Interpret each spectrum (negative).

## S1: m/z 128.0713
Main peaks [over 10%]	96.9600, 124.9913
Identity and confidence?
Best ion formula, uncertain: C6H10NO2-. Much of the strong signal is not assigned to this ion.

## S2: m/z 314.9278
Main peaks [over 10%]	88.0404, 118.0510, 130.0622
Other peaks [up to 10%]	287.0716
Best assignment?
Low-mass fragments fit 88.0404 C3H6NO2-. Formula: undetermined. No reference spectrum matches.

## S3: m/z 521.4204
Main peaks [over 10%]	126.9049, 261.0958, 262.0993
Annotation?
Best ion formula, uncertain: C32H57O5-. This ion alone may not settle the call. Much of the strong signal is not assigned to this ion.
